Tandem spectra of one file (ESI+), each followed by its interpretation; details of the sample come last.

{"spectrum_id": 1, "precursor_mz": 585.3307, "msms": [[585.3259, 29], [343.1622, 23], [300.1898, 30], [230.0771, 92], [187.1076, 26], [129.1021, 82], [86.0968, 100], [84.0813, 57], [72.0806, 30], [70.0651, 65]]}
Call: Small ions: 129.1021 C6H13N2O+, 86.0968 C5H12N+, 84.0813 C5H10N+, 72.0806 C4H10N+, 70.0651 C4H8N+. Often a marker: 86.0968 (leucine or isoleucine immonium), 84.0813 (lysine or pipecolate immonium), 70.0651 (proline immonium); isomers are possible. Formula: undetermined. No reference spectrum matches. Eluted at 8.5 min. CE 30.

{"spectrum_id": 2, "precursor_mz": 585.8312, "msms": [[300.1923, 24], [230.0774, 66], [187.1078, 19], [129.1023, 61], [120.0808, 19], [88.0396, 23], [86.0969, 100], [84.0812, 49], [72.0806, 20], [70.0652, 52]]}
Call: Small ions: 129.1023 C6H13N2O+, 120.0808 C8H10N+, 88.0396 C3H6NO2+, 86.0969 C5H12N+, 84.0812 C5H10N+, 72.0806 C4H10N+, 70.0652 C4H8N+. Often a marker: 120.0808 (phenylalanine immonium), 86.0969 (leucine or isoleucine immonium), 84.0812 (lysine or pipecolate immonium); isomers are possible. Formula: undetermined. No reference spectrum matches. The spectrum may be mixed. Eluted at 8.5 min. CE 30.

{"spectrum_id": 3, "precursor_mz": 446.2650, "charge_state": "1+", "msms": [[401.2070, 100, "C22H29N2O5+ (C2H7N lost)"], [253.1546, 17, "C13H21N2O3+ (C11H15NO2 lost)"], [237.1598, 16, "C13H21N2O2+"], [236.1283, 29, "C13H18NO3+"], [220.1333, 27, "C13H18NO2+"], [173.1280, 7, "C8H17N2O2+"], [110.0712, 4, "C5H8N3+"], [86.0969, 9, "C5H12N+"], [72.0808, 22, "C4H10N+"], [70.0653, 5, "C4H8N+"]]}
Call: Tentative composition C24H36N3O5+. (p = 0.83). Eluted at 8.5 min. CE 30.

{"spectrum_id": 4, "precursor_mz": 257.0895, "msms": [[257.0895, 100, "precursor"], [246.9284, 1], [240.1586, 1], [116.0703, 1, "C5H10NO2+ (C7H4NNaO lost)"], [81.0703, 1, "C6H9+ (C6H5N2NaO3 lost)"], [75.9693, 1]]}
Call: Tentatively 4-(2-hydroxyethyl)-6,7-dimethyl-1H-quinoxaline-2,3-dione, Cc1cc2[nH]c(=O)c(=O)n(CCO)c2cc1C (C12H14N2O3, [M+Na]+). This ion alone may not settle the call. (p = 0.51). Eluted at 8.5 min. CE 30.

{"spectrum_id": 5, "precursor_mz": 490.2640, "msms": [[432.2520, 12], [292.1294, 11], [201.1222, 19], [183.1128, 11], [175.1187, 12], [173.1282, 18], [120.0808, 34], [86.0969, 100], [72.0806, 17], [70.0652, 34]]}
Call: Small ions: 173.1282 C8H17N2O2+, 120.0808 C8H10N+, 86.0969 C5H12N+, 72.0806 C4H10N+, 70.0652 C4H8N+. Often a marker: 120.0808 (phenylalanine immonium), 86.0969 (leucine or isoleucine immonium), 70.0652 (proline immonium); isomers are possible. Formula: undetermined. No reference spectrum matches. Eluted at 8.5 min. CE 30.

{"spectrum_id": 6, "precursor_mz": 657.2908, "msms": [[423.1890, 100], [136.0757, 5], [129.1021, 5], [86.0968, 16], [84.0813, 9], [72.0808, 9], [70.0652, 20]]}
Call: Small ions: 129.1021 C6H13N2O+, 86.0968 C5H12N+, 84.0813 C5H10N+, 72.0808 C4H10N+, 70.0652 C4H8N+. Often a marker: 86.0968 (leucine or isoleucine immonium), 70.0652 (proline immonium); isomers are possible. Formula: undetermined. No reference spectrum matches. Eluted at 8.5 min. CE 30.

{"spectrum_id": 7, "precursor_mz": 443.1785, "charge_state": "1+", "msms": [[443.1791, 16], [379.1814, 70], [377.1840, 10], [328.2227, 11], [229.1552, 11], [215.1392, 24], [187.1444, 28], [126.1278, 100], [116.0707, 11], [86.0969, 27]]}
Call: Small ions: 126.1278 C8H16N+, 116.0707 C5H10NO2+, 86.0969 C5H12N+. Often a marker: 86.0969 (leucine or isoleucine immonium); isomers are possible. Ranked ion formulas (unconfirmed): C19H31N4O4S2+ (score 0.12, explains 95%). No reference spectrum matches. The spectrum may be mixed. Eluted at 8.5 min. CE 30.

{"spectrum_id": 8, "precursor_mz": 302.1388, "msms": [[302.1390, 33, "precursor"], [171.1129, 55], [143.1180, 100], [138.0915, 32, "C8H12NO+ (C9H8O3 lost)"], [132.1020, 19, "C6H14NO2+ (C11H6O2 lost)"], [123.0441, 16, "C7H7O2+ (C10H13NO2 lost)"], [121.0648, 66, "C8H9O+ (C9H11NO3 lost)"], [86.0969, 70, "C5H12N+"]]}
Call: Tentative composition C17H20NO4+. Likely class: Phenols. (p = 0.89) The spectrum may be mixed. Eluted at 8.5 min. CE 30.

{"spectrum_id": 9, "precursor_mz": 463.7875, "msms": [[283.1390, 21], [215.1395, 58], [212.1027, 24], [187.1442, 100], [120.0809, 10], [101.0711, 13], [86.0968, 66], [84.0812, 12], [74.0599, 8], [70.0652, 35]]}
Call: Small ions: 120.0809 C8H10N+, 101.0711 C4H9N2O+, 86.0968 C5H12N+, 84.0812 C5H10N+, 74.0599 C3H8NO+, 70.0652 C4H8N+. Often a marker: 86.0968 (leucine or isoleucine immonium), 70.0652 (proline immonium); isomers are possible. Formula: undetermined. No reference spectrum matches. Eluted at 8.5 min. CE 30.

{"spectrum_id": 10, "precursor_mz": 291.0975, "charge_state": "1+", "msms": [[273.0870, 20, "C14H13N2O4+ (H2O lost)"], [245.0921, 100, "C13H13N2O3+ (CH2O2 lost)"], [227.0815, 39, "C13H11N2O2+ (CH2O2 + H2O lost)"], [201.1024, 11, "C12H13N2O+ (C2H2O4 lost)"], [188.0707, 38, "C11H10NO2+ (C3H5NO3 lost)"], [185.0711, 20, "C11H9N2O+ (C3H6O4 lost)"], [184.0759, 13, "C12H10NO+ (C2H5NO4 lost)"], [170.0602, 11, "C11H8NO+ (C3H7NO4 lost)"], [159.0918, 43, "C10H11N2+ (C4H4O5 lost)"], [130.0652, 49, "C9H8N+ (C5H7NO5 lost)"]]}
Call: Tentatively Malonyltryptophan, O=C(O)CC(=O)NC(Cc1c[nH]c2ccccc12)C(=O)O (C14H14N2O5, [M+H]+). Likely class: Carboxylic acids and derivatives. (p = 0.68). Eluted at 8.6 min. CE 30.
Possible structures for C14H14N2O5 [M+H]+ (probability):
Malonyltryptophan, O=C(O)CC(=O)NC(Cc1c[nH]c2ccccc12)C(=O)O, p=0.68
not listed, p=0.32

{"spectrum_id": 11, "precursor_mz": 336.1916, "charge_state": "1+", "msms": [[205.0974, 43, "C11H13N2O2+ (C6H13NO2 lost)"], [204.1246, 95], [177.1024, 100, "C10H13N2O+ (C7H13NO3 lost)"], [148.0618, 20], [136.0620, 47], [132.1019, 21, "C6H14NO2+"], [120.0808, 87, "C8H10N+"], [86.0969, 30, "C5H12N+"], [69.0696, 4, "C5H9+"]]}
Call: [M+H]+ of C17H25N3O4; a weak lead is Gly-Leu-Phe, CC(C)CC(NC(=O)CN)C(=O)NC(Cc1ccccc1)C(=O)O or something close to it. (p = 0.52). Eluted at 8.6 min. CE 30.

{"spectrum_id": 12, "precursor_mz": 313.0795, "charge_state": "1+", "msms": [[313.0796, 74, "precursor"], [295.1505, 6], [269.0897, 100, "C13H14N2NaO3+ (CO2 lost)"], [249.0753, 12, "C13H13O5+ (CHN2Na lost)"], [223.0601, 9, "C11H11O5+ (C3H3N2Na lost)"], [205.0486, 6], [188.0703, 25, "C11H10NO2+ (C3H4NNaO3 lost)"], [181.0734, 10, "C10H10N2Na+ (C4H4O5 lost)"], [146.0606, 14, "C9H8NO+ (C5H6NNaO4 lost)"], [126.0550, 19, "C6H8NO2+ (C8H6NNaO3 lost)"]]}
Call: [M+Na]+ of C14H14N2O5; probably Malonyltryptophan, O=C(O)CC(=O)NC(Cc1c[nH]c2ccccc12)C(=O)O or a near isomer. (p = 0.75). Eluted at 8.6 min. CE 30.
Possible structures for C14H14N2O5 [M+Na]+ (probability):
Malonyltryptophan, O=C(O)CC(=O)NC(Cc1c[nH]c2ccccc12)C(=O)O, p=0.16
not listed, p=0.84

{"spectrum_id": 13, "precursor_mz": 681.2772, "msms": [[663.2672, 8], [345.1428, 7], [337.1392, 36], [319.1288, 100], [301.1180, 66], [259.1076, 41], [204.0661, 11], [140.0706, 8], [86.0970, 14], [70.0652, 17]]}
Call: Small ions: 140.0706 C7H10NO2+, 86.0970 C5H12N+, 70.0652 C4H8N+. Often a marker: 70.0652 (proline immonium); isomers are possible. Ranked ion formulas (unconfirmed): C34H41N4O11+ (score 0.31, explains 100%). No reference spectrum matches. Eluted at 8.6 min. CE 30.

{"spectrum_id": 14, "precursor_mz": 495.3292, "charge_state": "1+", "msms": [[495.3301, 74, "precursor"], [364.2346, 20, "C18H30N5O3+ (C6H13NO2 lost)"], [346.2231, 23, "C18H28N5O2+ (C6H15NO3 lost)"], [251.1503, 100, "C12H19N4O2+"], [223.1554, 91, "C11H19N4O+"], [178.1339, 41, "C10H16N3+"], [138.0665, 9, "C6H8N3O+"], [110.0712, 94, "C5H8N3+"], [86.0969, 27, "C5H12N+"], [70.0650, 7, "C4H8N+"]]}
Call: C24H43N6O5+; most likely C24H42N6O5 as [M+H]+. No structure assigned. (p = 0.84). Eluted at 8.6 min. CE 30.

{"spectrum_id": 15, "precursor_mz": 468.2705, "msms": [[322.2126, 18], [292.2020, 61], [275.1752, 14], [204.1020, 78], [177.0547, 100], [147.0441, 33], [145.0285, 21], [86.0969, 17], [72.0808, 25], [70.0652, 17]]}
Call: Ranked ion formulas (unconfirmed): C23H38N3O7+ (score 0.57, explains 94%). The first would be C23H37N3O7 as [M+H]+. Under C23H38N3O7+: peaks explained: 322.2126 C17H28N3O3+, 292.2020 C16H26N3O2+, 275.1752 C16H23N2O2+, 204.1020 C12H14NO2+, 177.0547 C10H9O3+, 147.0441 C9H7O2+, 145.0285 C9H5O2+, 86.0969 C5H12N+, 72.0808 C4H10N+, 70.0652 C4H8N+. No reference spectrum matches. The spectrum may be mixed. Eluted at 8.6 min. CE 30.

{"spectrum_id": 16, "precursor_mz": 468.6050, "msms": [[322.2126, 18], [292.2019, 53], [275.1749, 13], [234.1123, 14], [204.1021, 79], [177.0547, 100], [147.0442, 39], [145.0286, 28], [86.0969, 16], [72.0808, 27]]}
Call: Small ions: 86.0969 C5H12N+, 72.0808 C4H10N+. Often a marker: 86.0969 (leucine or isoleucine immonium); isomers are possible. Formula: undetermined. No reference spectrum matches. The spectrum may be mixed. Eluted at 8.6 min. CE 30.

{"spectrum_id": 17, "precursor_mz": 425.2367, "charge_state": "1+", "msms": [[425.2375, 100, "precursor"], [312.1530, 33, "C12H23N3NaO5+ (C6H11NO lost)"], [294.1425, 3, "C12H21N3NaO4+ (C6H13NO2 lost)"], [268.1271, 4, "C10H19N3NaO4+ (C8H15NO2 lost)"], [250.1523, 3, "C11H21N3NaO2+ (C7H13NO4 lost)"], [211.1060, 3, "C8H16N2NaO3+"], [206.1180, 2, "C12H16NO2+"], [142.0476, 15, "C4H9NNaO3+"], [86.0968, 4, "C5H12N+"], [70.0652, 3, "C4H8N+"]]}
Call: Tentative composition C18H34N4NaO6+. (p = 0.51). Eluted at 8.6 min. CE 30.

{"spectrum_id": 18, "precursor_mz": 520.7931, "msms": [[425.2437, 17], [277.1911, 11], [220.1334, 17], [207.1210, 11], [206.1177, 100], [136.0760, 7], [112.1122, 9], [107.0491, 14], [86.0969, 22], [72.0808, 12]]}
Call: Small ions: 136.0760 C8H10NO+, 112.1122 C7H14N+, 107.0491 C7H7O+, 86.0969 C5H12N+, 72.0808 C4H10N+. Often a marker: 86.0969 (leucine or isoleucine immonium); isomers are possible. Formula: undetermined. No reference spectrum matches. The spectrum may be mixed. Eluted at 8.6 min. CE 30.

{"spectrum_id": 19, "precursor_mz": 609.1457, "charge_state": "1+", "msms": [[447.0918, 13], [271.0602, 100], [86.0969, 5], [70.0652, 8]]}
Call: Neutral losses: C6H10O5 to 447.0918. Small ions: 86.0969 C5H12N+, 70.0652 C4H8N+. Formula: undetermined. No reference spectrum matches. Eluted at 8.6 min. CE 30.

{"spectrum_id": 20, "precursor_mz": 397.1792, "charge_state": "1+", "msms": [[234.1489, 100, "C14H20NO2+ (C5H9NO3S lost)"], [216.1385, 7, "C14H18NO+ (C5H11NO4S lost)"], [192.1386, 7, "C12H18NO+"], [176.1069, 6, "C11H14NO+"]]}
Call: C19H29N2O5S+; most likely C19H28N2O5S as [M+H]+. No structure assigned. Likely class: Carboxylic acids and derivatives. (p = 0.70). Eluted at 8.6 min. CE 30.

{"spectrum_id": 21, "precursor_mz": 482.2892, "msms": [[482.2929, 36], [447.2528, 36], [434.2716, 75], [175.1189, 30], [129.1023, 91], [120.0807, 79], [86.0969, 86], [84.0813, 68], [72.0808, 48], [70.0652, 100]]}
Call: Neutral losses: H2O + NH3 to 447.2528. Small ions: 129.1023 C6H13N2O+, 120.0807 C8H10N+, 86.0969 C5H12N+, 84.0813 C5H10N+, 72.0808 C4H10N+, 70.0652 C4H8N+. Often a marker: 120.0807 (phenylalanine immonium), 86.0969 (leucine or isoleucine immonium), 84.0813 (lysine or pipecolate immonium); isomers are possible. Formula: undetermined. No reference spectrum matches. The spectrum may be mixed. Eluted at 8.6 min. CE 30.

{"spectrum_id": 22, "precursor_mz": 486.2081, "msms": [[451.1712, 94, "C21H27N2O9+ (H2O + NH3 lost)"], [433.1632, 50], [415.1510, 29, "C21H23N2O7+ (H9NO3 lost)"], [325.1401, 84, "C15H21N2O6+ (C6H11NO4 lost)"], [307.1296, 82, "C15H19N2O5+ (C6H13NO5 lost)"], [191.0819, 100, "C10H11N2O2+"], [86.0969, 74, "C5H12N+"], [84.0812, 43, "C5H10N+"], [72.0807, 33, "C4H10N+"], [70.0652, 45, "C4H8N+"]]}
Call: C21H32N3O10+; most likely C21H28N2O10 as [M+NH4]+. No structure assigned. (p = 0.73). Eluted at 8.6 min. CE 30.

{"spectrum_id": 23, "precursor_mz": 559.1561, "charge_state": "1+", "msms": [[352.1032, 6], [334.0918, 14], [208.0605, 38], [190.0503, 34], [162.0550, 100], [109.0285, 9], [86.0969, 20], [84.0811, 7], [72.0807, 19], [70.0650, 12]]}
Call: Small ions: 109.0285 C6H5O2+, 86.0969 C5H12N+, 84.0811 C5H10N+, 72.0807 C4H10N+, 70.0650 C4H8N+. Often a marker: 86.0969 (leucine or isoleucine immonium); isomers are possible. Ranked ion formulas (unconfirmed): C26H27N2O12+ (score 0.42, explains 93%). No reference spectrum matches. Eluted at 8.6 min. CE 30.

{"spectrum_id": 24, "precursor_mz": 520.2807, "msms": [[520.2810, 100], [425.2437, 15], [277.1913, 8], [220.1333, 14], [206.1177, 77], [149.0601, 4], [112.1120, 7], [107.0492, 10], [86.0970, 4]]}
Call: Ranked ion formulas (unconfirmed): C30H38N3O5+ (score 0.54, explains 94%). The first would be C30H37N3O5 as [M+H]+. Under C30H38N3O5+: main product ions: 425.2437 C25H33N2O4+, 277.1913 C16H25N2O2+, 220.1333 C13H18NO2+, 206.1177 C12H16NO2+, 149.0601 C9H9O2+, 112.1120 C7H14N+, 107.0492 C7H7O+, 86.0970 C5H12N+. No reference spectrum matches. Eluted at 8.7 min. CE 30.

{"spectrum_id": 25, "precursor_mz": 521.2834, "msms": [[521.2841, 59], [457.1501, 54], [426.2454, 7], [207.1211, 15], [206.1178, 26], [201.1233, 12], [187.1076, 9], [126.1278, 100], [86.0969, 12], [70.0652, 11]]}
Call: Small ions: 126.1278 C8H16N+, 86.0969 C5H12N+, 70.0652 C4H8N+. Formula: undetermined. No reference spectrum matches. The spectrum may be mixed. Eluted at 8.7 min. CE 30.

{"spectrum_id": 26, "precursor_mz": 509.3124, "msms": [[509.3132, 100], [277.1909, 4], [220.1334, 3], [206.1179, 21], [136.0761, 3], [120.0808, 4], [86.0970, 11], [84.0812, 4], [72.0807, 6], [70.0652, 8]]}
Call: Small ions: 136.0761 C8H10NO+, 120.0808 C8H10N+, 86.0970 C5H12N+, 84.0812 C5H10N+, 72.0807 C4H10N+, 70.0652 C4H8N+. Often a marker: 120.0808 (phenylalanine immonium), 86.0970 (leucine or isoleucine immonium), 84.0812 (lysine or pipecolate immonium); isomers are possible. Ranked ion formulas (unconfirmed): C29H41N4O4+ (score 0.23, explains 90%). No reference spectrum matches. Eluted at 8.7 min. CE 30.

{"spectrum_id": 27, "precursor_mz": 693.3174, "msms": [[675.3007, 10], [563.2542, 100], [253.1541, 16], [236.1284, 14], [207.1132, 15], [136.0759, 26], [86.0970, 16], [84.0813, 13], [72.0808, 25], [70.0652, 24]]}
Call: Small ions: 136.0759 C8H10NO+, 86.0970 C5H12N+, 84.0813 C5H10N+, 72.0808 C4H10N+, 70.0652 C4H8N+. Often a marker: 136.0759 (tyrosine immonium), 86.0970 (leucine or isoleucine immonium), 70.0652 (proline immonium); isomers are possible. Ranked ion formulas (unconfirmed): C41H45N2O8+ (score 0.36, explains 83%). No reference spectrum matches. Eluted at 8.7 min. CE 30.

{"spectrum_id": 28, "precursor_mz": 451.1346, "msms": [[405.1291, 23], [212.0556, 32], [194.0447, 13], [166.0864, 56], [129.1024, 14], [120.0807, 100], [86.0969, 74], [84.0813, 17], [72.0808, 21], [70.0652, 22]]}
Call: Ranked ion formulas (unconfirmed): C20H23N2O10+ (score 0.96, explains 84%). The first would be C20H22N2O10 as [M+H]+. Under C20H23N2O10+: peaks explained: 405.1291 C19H21N2O8+, 212.0556 C9H10NO5+, 194.0447 C9H8NO4+, 166.0864 C9H12NO2+, 129.1024 C6H13N2O+, 120.0807 C8H10N+, 86.0969 C5H12N+, 84.0813 C5H10N+, 72.0808 C4H10N+, 70.0652 C4H8N+. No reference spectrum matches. The spectrum may be mixed. Eluted at 8.7 min. CE 30.

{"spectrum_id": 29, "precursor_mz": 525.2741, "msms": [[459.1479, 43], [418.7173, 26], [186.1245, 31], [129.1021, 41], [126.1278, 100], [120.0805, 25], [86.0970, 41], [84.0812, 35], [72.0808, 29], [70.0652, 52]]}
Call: Small ions: 129.1021 C6H13N2O+, 126.1278 C8H16N+, 120.0805 C8H10N+, 86.0970 C5H12N+, 84.0812 C5H10N+, 72.0808 C4H10N+, 70.0652 C4H8N+. Often a marker: 120.0805 (phenylalanine immonium), 86.0970 (leucine or isoleucine immonium), 84.0812 (lysine or pipecolate immonium); isomers are possible. Formula: undetermined. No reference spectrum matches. Eluted at 8.7 min. CE 30.

{"spectrum_id": 30, "precursor_mz": 521.1486, "charge_state": "1+", "msms": [[521.1484, 14, "precursor"], [457.1500, 67, "C17H31ClN2O8P+ (CH4OS lost)"], [126.1277, 100, "C8H16N+"]]}
Call: C18H35ClN2O9PS+; most likely C18H34ClN2O9PS as [M+H]+. No structure assigned. Likely class: Carboxylic acids and derivatives. (p = 0.72). Eluted at 8.7 min. CE 30.
Possible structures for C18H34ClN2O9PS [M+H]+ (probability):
CCCC1CC(C(=O)NC(C(C)Cl)C2OC(S(C)=O)C(OP(=O)(O)O)C(O)C2O)N(C)C1, p=0.13
not listed, p=0.87

{"spectrum_id": 31, "precursor_mz": 313.1548, "charge_state": "1+", "msms": [[313.1543, 13, "precursor"], [166.0865, 8, "C9H12NO2+ (C9H9NO lost)"], [120.0808, 100, "C8H10N+ (C10H11NO3 lost)"]]}
Call: [M+H]+ of C18H20N2O3; probably Phe-Phe, NC(Cc1ccccc1)C(=O)NC(Cc1ccccc1)C(=O)O or a near isomer. Likely class: Carboxylic acids and derivatives. (p = 0.87). Eluted at 8.7 min. CE 30.
Possible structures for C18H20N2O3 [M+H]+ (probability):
Phe-Phe, NC(Cc1ccccc1)C(=O)NC(Cc1ccccc1)C(=O)O, p=0.87
not listed, p=0.13

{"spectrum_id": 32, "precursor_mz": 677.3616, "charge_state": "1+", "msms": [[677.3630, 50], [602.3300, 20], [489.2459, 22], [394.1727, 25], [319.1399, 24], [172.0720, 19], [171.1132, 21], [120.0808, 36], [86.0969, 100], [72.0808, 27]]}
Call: Neutral losses: C2H5NO2 to 602.3300. Small ions: 172.0720 C6H10N3O3+, 171.1132 C8H15N2O2+, 120.0808 C8H10N+, 86.0969 C5H12N+, 72.0808 C4H10N+. Often a marker: 120.0808 (phenylalanine immonium), 86.0969 (leucine or isoleucine immonium); isomers are possible. Ranked ion formulas (unconfirmed): C30H53N4O13+ (score 0.23, explains 96%). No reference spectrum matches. Eluted at 8.7 min. CE 30.

{"spectrum_id": 33, "precursor_mz": 453.2347, "msms": [[453.2338, 51, "precursor"], [435.2247, 17, "C21H31N4O6+ (H2O lost)"], [348.1916, 21, "C18H26N3O4+ (C3H7NO3 lost)"], [283.1288, 100, "C13H19N2O5+ (C8H14N2O2 lost)"], [265.1179, 21, "C13H17N2O4+ (C8H16N2O3 lost)"], [247.1072, 23, "C13H15N2O3+"], [239.1390, 30, "C12H19N2O3+"], [178.0863, 58, "C10H12NO2+"], [134.0964, 100, "C9H12N+"], [84.0813, 12, "C5H10N+"]]}
Call: Tentative composition C21H33N4O7+. (p = 0.63). Eluted at 8.7 min. CE 30.

{"spectrum_id": 34, "precursor_mz": 475.2165, "charge_state": "1+", "msms": [[475.2164, 100, "precursor"], [388.1849, 6, "C18H27N3NaO5+ (C3H5NO2 lost)"], [387.2007, 19, "C18H28N4NaO4+ (C3H4O3 lost)"], [370.1752, 5], [300.1673, 3, "C14H24N2O5+•"], [299.1843, 11, "C15H24N4NaO+ (C6H8O6 lost)"], [245.1866, 3, "C12H25N2O3+"], [231.0971, 4, "C9H15N2O5+"], [86.0969, 9, "C5H12N+"], [70.0652, 8, "C4H8N+"]]}
Call: C21H32N4NaO7+; most likely C21H32N4O7 as [M+Na]+. No structure assigned. (p = 0.77). Eluted at 8.7 min. CE 30.

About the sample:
Mass spectrometer: Thermo Q Exactive Orbitrap
Run type: pooled QC
Run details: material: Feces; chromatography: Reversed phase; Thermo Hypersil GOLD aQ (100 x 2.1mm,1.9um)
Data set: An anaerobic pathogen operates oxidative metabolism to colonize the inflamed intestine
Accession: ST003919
